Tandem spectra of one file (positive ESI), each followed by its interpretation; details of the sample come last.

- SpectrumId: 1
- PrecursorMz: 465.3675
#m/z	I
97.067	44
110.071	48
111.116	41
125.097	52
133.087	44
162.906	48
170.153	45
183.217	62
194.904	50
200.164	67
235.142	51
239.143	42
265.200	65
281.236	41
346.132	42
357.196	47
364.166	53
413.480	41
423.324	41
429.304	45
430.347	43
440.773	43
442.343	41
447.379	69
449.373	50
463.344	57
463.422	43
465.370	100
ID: Tentative composition C30H50NaO2+. Another ion of the same compound would help confirm this. Some main peaks are unassigned, so the spectrum may be mixed. Observed at 8.4 min.

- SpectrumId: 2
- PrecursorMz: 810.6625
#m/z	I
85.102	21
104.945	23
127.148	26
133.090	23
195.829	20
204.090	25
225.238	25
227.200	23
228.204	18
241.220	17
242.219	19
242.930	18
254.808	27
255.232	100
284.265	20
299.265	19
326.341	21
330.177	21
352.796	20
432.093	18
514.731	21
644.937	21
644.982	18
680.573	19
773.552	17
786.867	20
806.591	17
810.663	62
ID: By mass alone: 127.148 C9H19+, 85.102 C6H13+. Observed at 8.8 min.

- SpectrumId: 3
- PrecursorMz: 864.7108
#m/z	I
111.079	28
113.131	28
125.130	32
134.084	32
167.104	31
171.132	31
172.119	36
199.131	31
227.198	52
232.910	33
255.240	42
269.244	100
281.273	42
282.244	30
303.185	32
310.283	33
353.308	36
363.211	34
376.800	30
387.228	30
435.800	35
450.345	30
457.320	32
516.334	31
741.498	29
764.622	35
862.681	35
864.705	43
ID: Tentative composition C55H94NO6+. Some main peaks are unassigned, so the spectrum may be mixed. Observed at 9.2 min.

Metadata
Source: Homo sapiens
Mass spectrometer: maXis
Sample: time: week 9; clinical group: healthy; method: C18 positive ESI, maXis Q-TOF; treatment: personal products resumed; material: skin swab, Arm
Study: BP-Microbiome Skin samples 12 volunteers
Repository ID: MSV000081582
